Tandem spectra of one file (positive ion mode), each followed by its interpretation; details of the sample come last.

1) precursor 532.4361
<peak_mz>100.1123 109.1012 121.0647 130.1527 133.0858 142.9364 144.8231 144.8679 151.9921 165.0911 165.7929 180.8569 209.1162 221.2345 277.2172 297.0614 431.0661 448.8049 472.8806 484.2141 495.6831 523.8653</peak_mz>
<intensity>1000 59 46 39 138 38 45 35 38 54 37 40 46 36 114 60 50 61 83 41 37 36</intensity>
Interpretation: Formula candidates: C33H58NO4+ 0.55. Assuming C33H58NO4+: peaks explained: 277.2172 C18H29O2+, 165.0911 C10H13O2+, 121.0647 C8H9O+, 109.1012 C8H13+, 100.1123 C6H14N+. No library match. RT 5181 s.

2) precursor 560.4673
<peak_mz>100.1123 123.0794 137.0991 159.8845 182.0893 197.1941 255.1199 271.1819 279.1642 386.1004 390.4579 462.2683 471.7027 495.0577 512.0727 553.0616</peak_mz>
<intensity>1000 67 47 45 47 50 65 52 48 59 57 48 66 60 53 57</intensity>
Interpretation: Tentative composition C35H62NO4+. RT 5085 s.
Peaks:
  100.1123 C6H14N+

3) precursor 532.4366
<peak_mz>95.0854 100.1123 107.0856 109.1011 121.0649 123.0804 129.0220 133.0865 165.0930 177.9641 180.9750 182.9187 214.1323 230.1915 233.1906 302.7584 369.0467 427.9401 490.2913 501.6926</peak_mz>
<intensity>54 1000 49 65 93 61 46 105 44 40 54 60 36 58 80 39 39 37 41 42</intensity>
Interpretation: Tentative composition C33H58NO4+. A better scan would help confirm this. RT 5105 s.
Peaks:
  95.0854 C7H11+
  100.1123 C6H14N+
  107.0856 C8H11+
  109.1011 C8H13+
  121.0649 C8H9O+
  123.0804 C8H11O+
  230.1915 C16H24N+
  233.1906 C16H25O+

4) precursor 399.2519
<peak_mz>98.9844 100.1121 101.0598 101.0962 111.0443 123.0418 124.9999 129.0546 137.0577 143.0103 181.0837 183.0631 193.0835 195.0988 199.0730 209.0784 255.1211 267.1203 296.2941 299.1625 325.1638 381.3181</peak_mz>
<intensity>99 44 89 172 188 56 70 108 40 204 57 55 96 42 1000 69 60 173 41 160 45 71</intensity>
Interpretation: [M+H]+ of C18H39O7P; probably Tri(butoxyethyl)phosphate, CCCCOCCOP(=O)(OCCOCCCC)OCCOCCCC or a near isomer. Likely class: Organic phosphoric acids and derivatives. RT 5075 s.
Peaks:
  98.9844 H4O4P+
  101.0598 C5H9O2+
  101.0962 C6H13O+
  111.0443 C6H7O2+
  124.9999 C2H6O4P+
  129.0546 C6H9O3+
  143.0103 C2H8O5P+
  199.0730 C6H16O5P+
  299.1625 C12H28O6P+
Chance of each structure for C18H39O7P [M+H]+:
  Tri(butoxyethyl)phosphate, CCCCOCCOP(=O)(OCCOCCCC)OCCOCCCC 0.44
  none of these 0.56

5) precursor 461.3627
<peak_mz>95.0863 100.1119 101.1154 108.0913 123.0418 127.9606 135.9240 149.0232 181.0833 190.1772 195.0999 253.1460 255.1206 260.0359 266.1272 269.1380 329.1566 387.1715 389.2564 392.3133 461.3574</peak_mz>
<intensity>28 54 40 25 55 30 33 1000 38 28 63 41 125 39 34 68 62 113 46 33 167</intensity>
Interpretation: Ion C29H49O4+, likely [M+H]+ of C29H48O4; structure open. Likely class: Benzene and substituted derivatives. A better scan would help confirm this. RT 5150 s.
Peaks:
  149.0232 C8H5O3+
Chance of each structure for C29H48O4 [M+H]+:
  1-O-decyl 2-O-undecyl benzene-1,2-dicarboxylate, CCCCCCCCCCCOC(=O)c1ccccc1C(=O)OCCCCCCCCCC 0.13
  2-henicosoxycarbonylbenzoic acid, CCCCCCCCCCCCCCCCCCCCCOC(=O)c1ccccc1C(=O)O 0.08
  none of these 0.79

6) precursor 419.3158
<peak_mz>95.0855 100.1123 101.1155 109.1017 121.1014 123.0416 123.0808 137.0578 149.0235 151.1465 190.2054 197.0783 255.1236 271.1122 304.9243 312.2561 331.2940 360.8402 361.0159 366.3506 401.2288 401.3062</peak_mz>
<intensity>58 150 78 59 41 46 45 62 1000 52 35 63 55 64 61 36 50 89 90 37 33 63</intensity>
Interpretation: Tentatively Diisononyl phthalate, CC(C)CCCCCCOC(=O)c1ccccc1C(=O)OCCCCCCC(C)C or a related isomer (C26H42O4, [M+H]+). RT 5082 s.
Peaks:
  95.0855 C7H11+
  109.1017 C8H13+
  121.1014 C9H13+
  123.0808 C8H11O+
  149.0235 C8H5O3+
  401.3062 C26H41O3+ loss of H2O
Chance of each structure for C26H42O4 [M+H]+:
  Diisononyl phthalate, CC(C)CCCCCCOC(=O)c1ccccc1C(=O)OCCCCCCC(C)C 0.49
  none of these 0.51

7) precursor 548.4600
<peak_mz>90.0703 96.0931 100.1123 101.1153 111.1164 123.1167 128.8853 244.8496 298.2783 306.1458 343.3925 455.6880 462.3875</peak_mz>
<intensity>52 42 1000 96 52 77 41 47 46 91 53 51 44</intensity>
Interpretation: By mass alone: 123.1167 C9H15+, 111.1164 C8H15+, 100.1123 C6H14N+. Formula: undetermined. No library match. RT 5130 s.

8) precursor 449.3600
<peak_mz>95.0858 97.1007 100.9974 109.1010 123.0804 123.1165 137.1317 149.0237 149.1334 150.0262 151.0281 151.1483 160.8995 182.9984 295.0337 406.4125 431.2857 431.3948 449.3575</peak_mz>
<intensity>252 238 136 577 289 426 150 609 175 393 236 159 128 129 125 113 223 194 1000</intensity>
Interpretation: By mass alone: 151.1483 C11H19+, 149.1334 C11H17+, 123.1165 C9H15+, 109.1010 C8H13+, 97.1007 C7H13+, 95.0858 C7H11+. Formula candidates: C26H50NaO4+ 0.11. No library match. RT 5174 s.

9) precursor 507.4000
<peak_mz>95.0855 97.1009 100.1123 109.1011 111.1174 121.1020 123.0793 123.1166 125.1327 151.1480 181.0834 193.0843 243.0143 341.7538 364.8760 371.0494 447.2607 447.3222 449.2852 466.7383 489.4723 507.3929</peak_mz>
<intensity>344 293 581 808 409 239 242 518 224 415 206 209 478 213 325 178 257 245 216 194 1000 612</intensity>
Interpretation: By mass alone: 151.1480 C11H19+, 125.1327 C9H17+, 123.1166 C9H15+, 121.1020 C9H13+, 111.1174 C8H15+, 109.1011 C8H13+, 100.1123 C6H14N+, 97.1009 C7H13+, 95.0855 C7H11+. Formula: undetermined. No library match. RT 5136 s.

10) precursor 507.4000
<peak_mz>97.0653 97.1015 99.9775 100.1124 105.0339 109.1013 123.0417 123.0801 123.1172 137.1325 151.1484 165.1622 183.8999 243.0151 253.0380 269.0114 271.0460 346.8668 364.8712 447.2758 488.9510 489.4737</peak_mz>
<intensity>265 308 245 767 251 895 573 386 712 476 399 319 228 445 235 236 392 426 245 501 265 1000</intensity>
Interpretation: By mass alone: 151.1484 C11H19+, 137.1325 C10H17+, 123.1172 C9H15+, 109.1013 C8H13+, 100.1124 C6H14N+, 97.1015 C7H13+, 97.0653 C6H9O+. Formula: undetermined. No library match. RT 5077 s.

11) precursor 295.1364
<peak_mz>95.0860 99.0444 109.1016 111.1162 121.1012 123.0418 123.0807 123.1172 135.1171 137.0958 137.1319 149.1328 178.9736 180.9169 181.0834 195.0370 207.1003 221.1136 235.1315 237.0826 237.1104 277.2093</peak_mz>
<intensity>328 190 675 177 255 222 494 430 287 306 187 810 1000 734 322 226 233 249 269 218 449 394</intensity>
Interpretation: Reads as siloxane background ion. A better scan would help confirm this. RT 5109 s.

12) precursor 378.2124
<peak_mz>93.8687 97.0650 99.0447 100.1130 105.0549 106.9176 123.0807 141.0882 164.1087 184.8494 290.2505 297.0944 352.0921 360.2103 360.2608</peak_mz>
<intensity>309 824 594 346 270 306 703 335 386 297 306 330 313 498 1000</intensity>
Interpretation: Tentative composition C17H32NO8+. This spectrum alone may not be enough to confirm it. RT 5118 s.

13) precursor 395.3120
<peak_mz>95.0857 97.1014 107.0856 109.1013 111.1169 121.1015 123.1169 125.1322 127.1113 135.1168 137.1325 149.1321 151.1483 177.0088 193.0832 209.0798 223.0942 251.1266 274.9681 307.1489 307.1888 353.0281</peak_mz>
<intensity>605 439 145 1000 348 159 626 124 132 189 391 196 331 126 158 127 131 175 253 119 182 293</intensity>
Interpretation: By mass alone: 151.1483 C11H19+, 149.1321 C11H17+, 137.1325 C10H17+, 135.1168 C10H15+, 125.1322 C9H17+, 123.1169 C9H15+, 121.1015 C9H13+, 111.1169 C8H15+, 109.1013 C8H13+, 107.0856 C8H11+, 97.1014 C7H13+, 95.0857 C7H11+. Formula: undetermined. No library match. RT 5200 s.

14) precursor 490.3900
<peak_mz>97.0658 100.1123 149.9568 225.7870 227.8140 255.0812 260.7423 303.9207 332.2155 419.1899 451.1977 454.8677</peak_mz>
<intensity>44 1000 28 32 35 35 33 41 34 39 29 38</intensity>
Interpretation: Tentative composition C30H52NO4+. A better scan would help confirm this. RT 5106 s.
Peaks:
  97.0658 C6H9O+
  100.1123 C6H14N+

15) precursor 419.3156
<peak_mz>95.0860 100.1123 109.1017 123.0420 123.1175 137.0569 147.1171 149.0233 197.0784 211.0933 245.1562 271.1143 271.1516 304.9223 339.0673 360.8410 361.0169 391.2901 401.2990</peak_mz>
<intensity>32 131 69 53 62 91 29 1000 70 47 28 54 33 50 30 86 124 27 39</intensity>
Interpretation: The ion is C26H43O4+. Likely class: Benzene and substituted derivatives. A better scan would help confirm this. RT 5144 s.
Peaks:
  109.1017 C8H13+
  123.1175 C9H15+
  149.0233 C8H5O3+
Chance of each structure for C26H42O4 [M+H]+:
  Diisononyl phthalate, CC(C)CCCCCCOC(=O)c1ccccc1C(=O)OCCCCCCC(C)C 0.06
  Octyl decyl phthalate, CCCCCCCCCCOC(=O)c1ccccc1C(=O)OCCCCCCCC 0.04
  none of these 0.90

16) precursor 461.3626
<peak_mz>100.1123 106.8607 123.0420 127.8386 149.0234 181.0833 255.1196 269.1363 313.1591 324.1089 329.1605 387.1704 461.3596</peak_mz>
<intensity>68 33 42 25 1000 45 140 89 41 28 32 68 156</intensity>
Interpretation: Tentative composition C29H49O4+. This spectrum alone may not be enough to confirm it. RT 5088 s.
Peaks:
  149.0234 C8H5O3+
  461.3596 C29H49O4+ precursor

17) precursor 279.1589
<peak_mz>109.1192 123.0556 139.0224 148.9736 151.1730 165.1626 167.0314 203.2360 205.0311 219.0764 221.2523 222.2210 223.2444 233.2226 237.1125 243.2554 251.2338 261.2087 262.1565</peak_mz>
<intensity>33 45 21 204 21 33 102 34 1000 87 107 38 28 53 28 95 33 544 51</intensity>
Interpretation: The ion is C16H23O4+. A better scan would help confirm this. Some main peaks are unassigned, so the spectrum may be mixed. RT 5138 s.

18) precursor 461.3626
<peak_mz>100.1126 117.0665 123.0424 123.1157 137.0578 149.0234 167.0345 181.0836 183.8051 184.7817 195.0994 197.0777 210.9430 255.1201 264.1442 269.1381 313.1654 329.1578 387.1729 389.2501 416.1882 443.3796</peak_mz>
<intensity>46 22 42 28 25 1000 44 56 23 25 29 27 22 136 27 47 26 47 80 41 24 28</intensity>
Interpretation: Ion C29H49O4+, likely [M+H]+ of C29H48O4; structure open. Likely class: Benzene and substituted derivatives. A better scan would help confirm this. RT 5212 s.
Peaks:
  149.0234 C8H5O3+
  167.0345 C8H7O4+
Chance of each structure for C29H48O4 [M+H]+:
  1-O-decyl 2-O-undecyl benzene-1,2-dicarboxylate, CCCCCCCCCCCOC(=O)c1ccccc1C(=O)OCCCCCCCCCC 0.13
  2-henicosoxycarbonylbenzoic acid, CCCCCCCCCCCCCCCCCCCCCOC(=O)c1ccccc1C(=O)O 0.08
  none of these 0.79

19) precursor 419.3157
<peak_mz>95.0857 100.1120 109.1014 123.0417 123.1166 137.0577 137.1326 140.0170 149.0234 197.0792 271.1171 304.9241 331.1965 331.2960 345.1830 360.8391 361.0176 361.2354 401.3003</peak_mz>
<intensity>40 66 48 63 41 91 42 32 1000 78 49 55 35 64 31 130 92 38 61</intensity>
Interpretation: Tentatively Diisononyl phthalate, CC(C)CCCCCCOC(=O)c1ccccc1C(=O)OCCCCCCC(C)C or a related isomer (C26H42O4, [M+H]+). RT 5206 s.
Peaks:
  95.0857 C7H11+
  109.1014 C8H13+
  123.1166 C9H15+
  137.1326 C10H17+
  149.0234 C8H5O3+
Chance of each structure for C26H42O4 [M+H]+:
  Diisononyl phthalate, CC(C)CCCCCCOC(=O)c1ccccc1C(=O)OCCCCCCC(C)C 0.50
  none of these 0.50

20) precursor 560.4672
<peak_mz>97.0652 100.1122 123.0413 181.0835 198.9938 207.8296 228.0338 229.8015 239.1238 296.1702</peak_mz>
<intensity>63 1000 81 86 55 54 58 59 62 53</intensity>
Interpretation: The ion is C35H62NO4+. A better scan would help confirm this. RT 5209 s.
Peaks:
  97.0652 C6H9O+
  100.1122 C6H14N+

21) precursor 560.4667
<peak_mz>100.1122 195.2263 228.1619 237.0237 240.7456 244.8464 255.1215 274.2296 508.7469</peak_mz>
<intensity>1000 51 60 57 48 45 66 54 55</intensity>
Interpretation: Tentative composition C35H62NO4+. RT 5147 s.
Peaks:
  100.1122 C6H14N+

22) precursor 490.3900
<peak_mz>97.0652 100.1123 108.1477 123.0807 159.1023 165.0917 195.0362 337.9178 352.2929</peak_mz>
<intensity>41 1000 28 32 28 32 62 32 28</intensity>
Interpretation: Formula candidates: C30H52NO4+ 0.57. If right, neutral C30H51NO4, [M+H]+. Assuming C30H52NO4+: peaks explained: 100.1123 C6H14N+, 97.0652 C6H9O+. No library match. RT 5168 s.

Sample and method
Organism: Mus musculus
MS platform: LTQ Orbitrap Velos
Material: lung
Time: 2 days
Method: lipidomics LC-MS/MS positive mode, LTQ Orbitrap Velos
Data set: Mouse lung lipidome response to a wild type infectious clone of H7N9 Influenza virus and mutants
Keywords: omics, lipidomics, H7N9
